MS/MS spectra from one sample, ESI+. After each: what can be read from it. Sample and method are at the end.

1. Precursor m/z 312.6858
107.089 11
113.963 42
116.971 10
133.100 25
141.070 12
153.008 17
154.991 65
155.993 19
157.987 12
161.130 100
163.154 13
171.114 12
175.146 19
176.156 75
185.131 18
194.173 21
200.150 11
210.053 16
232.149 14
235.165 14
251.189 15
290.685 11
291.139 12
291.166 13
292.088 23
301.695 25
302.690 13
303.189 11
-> Not annotated. Eluted at 8.9 min.

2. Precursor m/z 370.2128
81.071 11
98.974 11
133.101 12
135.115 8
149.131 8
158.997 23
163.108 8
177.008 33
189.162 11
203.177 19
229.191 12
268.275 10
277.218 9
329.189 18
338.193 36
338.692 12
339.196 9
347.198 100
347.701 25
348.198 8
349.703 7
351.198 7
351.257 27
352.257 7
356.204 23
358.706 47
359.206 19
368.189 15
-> Fragments with one fitting formula: 149.131 C11H17+, 133.101 C10H13+. Eluted at 7.2 min.

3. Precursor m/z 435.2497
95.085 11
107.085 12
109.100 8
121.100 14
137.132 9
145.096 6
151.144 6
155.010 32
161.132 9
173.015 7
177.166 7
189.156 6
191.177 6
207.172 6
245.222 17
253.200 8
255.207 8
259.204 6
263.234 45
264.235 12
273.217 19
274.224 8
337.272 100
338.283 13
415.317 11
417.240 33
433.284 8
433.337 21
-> A weak lead: LPA 18:2, C21H39O7P, [M+H]+. Confidence 0.50. Eluted at 8.0 min.
Assigned peaks: 417.240: C21H38O6P+; 337.272: C21H37O3+; 263.234: C18H31O+; 259.204: C18H27O+; 255.207: C19H27+; 207.172: C14H23O+; 191.177: C14H23+; 161.132: C12H17+; 155.010: C3H8O5P+; 137.132: C10H17+; 121.100: C9H13+; 109.100: C8H13+; 107.085: C8H11+; 95.085: C7H11+

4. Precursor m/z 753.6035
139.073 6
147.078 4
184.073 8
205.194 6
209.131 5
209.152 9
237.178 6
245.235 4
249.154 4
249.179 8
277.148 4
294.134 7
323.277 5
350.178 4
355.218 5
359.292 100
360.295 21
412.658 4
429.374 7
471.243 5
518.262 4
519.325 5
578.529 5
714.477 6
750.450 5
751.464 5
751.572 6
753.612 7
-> Tentative composition C48H81O6+. Confidence 0.82. Eluted at 8.1 min.
Assigned peaks: 359.292: C24H39O2+; 209.152: C13H21O2+; 209.131: C16H17+; 205.194: C15H25+

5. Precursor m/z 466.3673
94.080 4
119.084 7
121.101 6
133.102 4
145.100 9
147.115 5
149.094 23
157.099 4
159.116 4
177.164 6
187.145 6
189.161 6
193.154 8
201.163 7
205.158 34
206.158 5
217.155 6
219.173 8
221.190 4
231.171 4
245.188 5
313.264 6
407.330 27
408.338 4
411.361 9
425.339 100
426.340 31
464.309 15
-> Tentative composition C31H48NO2+. This ion alone may not settle the call. Confidence 0.73. Eluted at 8.1 min.
Assigned peaks: 425.339: C29H45O2+; 411.361: C29H47O+; 407.330: C29H43O+; 245.188: C17H25O+; 219.173: C15H23O+; 205.158: C14H21O+; 201.163: C15H21+; 149.094: C10H13O+; 147.115: C11H15+; 145.100: C11H13+; 121.101: C9H13+; 119.084: C9H11+

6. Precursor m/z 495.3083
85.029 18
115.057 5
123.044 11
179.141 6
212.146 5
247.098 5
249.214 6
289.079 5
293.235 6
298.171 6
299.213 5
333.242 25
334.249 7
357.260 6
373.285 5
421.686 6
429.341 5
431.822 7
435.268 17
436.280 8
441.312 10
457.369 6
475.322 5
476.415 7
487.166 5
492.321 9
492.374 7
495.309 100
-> Tentative composition C29H44NaO5+. This ion alone may not settle the call. Eluted at 6.1 min.

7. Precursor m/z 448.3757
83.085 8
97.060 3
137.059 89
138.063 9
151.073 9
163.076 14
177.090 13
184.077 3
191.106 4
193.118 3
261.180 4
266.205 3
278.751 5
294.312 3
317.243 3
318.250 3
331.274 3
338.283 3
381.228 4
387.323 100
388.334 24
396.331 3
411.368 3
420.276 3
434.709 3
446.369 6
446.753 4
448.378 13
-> Tentative composition C28H50NO3+. Confidence 0.85. Eluted at 8.7 min.
Assigned peaks: 448.378: C28H50NO3+ precursor; 388.334: C26H44O2+•; 387.323: C26H43O2+; 177.090: C11H13O2+; 151.073: C9H11O2+; 137.059: C8H9O2+; 83.085: C6H11+

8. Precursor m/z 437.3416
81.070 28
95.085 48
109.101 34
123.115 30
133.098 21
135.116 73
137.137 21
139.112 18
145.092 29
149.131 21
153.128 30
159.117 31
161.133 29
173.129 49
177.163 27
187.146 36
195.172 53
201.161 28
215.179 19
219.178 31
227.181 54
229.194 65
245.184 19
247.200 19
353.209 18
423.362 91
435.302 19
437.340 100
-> Ion formula C30H45O2+; adduct and structure open. Confidence 1.00. Eluted at 8.3 min.
Assigned peaks: 437.340: C30H45O2+ precursor; 229.194: C17H25+; 215.179: C16H23+; 201.161: C15H21+; 195.172: C13H23O+; 187.146: C14H19+; 177.163: C13H21+; 161.133: C12H17+; 159.117: C12H15+; 149.131: C11H17+; 139.112: C9H15O+; 135.116: C10H15+; 123.115: C9H15+; 109.101: C8H13+; 95.085: C7H11+; 81.070: C6H9+

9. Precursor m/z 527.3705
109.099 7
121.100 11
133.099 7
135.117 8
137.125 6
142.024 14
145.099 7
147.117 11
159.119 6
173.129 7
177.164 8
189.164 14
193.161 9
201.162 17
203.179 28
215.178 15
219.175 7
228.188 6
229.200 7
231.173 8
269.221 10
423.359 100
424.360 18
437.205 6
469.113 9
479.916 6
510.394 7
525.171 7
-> Tentative composition C33H51O5+. Confidence 0.83. Eluted at 8.1 min.
Ranked candidates for C33H50O5 [M+H]+: CC1(C)CCC2(COC(=O)CC(=O)O)CCC3(C)C(=CCC4C5(C)CCC(=O)C(C)(C)C5CCC43C)C2C1 (14%); other (86%)
Assigned peaks: 423.359: C30H47O+; 231.173: C16H23O+; 215.178: C16H23+; 203.179: C15H23+; 201.162: C15H21+; 189.164: C14H21+; 177.164: C13H21+; 147.117: C11H15+; 145.099: C11H13+; 142.024: C6H6O4+•; 135.117: C10H15+; 121.100: C9H13+

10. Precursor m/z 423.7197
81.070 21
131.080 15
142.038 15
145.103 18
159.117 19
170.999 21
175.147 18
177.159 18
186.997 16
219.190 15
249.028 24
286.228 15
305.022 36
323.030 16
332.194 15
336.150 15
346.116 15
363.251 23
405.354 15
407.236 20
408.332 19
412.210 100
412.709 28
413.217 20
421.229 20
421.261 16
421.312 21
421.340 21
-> Fragments with one fitting formula: 159.117 C12H15+, 131.080 C5H11N2O2+, 81.070 C6H9+. Eluted at 6.0 min.

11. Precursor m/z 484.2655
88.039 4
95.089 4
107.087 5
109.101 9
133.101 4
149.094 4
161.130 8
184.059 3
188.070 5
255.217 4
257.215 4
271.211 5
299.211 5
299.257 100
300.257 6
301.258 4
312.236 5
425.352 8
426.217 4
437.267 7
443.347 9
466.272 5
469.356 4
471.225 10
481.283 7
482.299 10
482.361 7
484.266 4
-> Tentative composition C21H43NO9P+. Class: Glycerophospholipids. Confidence 0.75. Eluted at 6.7 min.
Assigned peaks: 484.266: C21H43NO9P+ precursor; 299.257: C18H35O3+; 188.070: C11H10NO2+; 149.094: C10H13O+; 133.101: C10H13+; 109.101: C8H13+; 88.039: C3H6NO2+

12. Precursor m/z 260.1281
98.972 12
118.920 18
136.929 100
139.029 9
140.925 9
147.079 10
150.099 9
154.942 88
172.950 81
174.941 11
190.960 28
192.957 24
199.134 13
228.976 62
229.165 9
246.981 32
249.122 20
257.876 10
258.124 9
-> Likely inorganic or metal-containing ion. Confidence 0.80. Eluted at 7.1 min.

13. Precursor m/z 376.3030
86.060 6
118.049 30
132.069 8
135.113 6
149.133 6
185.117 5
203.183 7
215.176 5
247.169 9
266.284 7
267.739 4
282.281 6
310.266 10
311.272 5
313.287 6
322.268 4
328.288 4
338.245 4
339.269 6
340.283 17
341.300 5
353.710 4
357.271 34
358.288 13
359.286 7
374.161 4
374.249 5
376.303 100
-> Neutral losses: 2 H2O to 340.283. Fragments with one fitting formula: 118.049 C4H8NO3+, 86.060 C4H8NO+. Eluted at 6.9 min.

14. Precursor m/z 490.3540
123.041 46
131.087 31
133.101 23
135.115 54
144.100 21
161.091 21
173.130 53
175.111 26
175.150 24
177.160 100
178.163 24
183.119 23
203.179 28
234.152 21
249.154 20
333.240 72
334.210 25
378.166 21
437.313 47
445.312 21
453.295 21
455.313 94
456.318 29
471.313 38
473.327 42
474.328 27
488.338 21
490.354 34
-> Neutral losses: NH3 to 473.327, H2O + NH3 to 455.313. Fragments with one fitting formula: 161.091 C6H13N2O3+, 133.101 C10H13+. Eluted at 6.1 min.

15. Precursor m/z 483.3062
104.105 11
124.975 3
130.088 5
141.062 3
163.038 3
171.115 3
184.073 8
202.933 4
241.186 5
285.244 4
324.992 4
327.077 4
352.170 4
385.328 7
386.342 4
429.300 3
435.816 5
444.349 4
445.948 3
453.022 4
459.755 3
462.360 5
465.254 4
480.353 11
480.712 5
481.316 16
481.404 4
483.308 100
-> Neutral losses: H3PO4 to 385.328. Fragments with one fitting formula: 104.105 C5H14NO+. Often a marker: 104.105 (choline); isomers are possible. Eluted at 7.4 min.

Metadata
Organism: Mus musculus
Acquired on: maXis
Study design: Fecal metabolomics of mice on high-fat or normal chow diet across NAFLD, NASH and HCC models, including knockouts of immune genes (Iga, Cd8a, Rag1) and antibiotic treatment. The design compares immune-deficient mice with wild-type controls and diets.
Sample metadata: time: 6 months; method: reverse phase C18, ESI positive, maXis Impact HD; antibiotics: none; extract: ethanol-water (9:1); material: feces; strain: C57Bl/6; treatment: normal chow diet; genotype: wild type
Title: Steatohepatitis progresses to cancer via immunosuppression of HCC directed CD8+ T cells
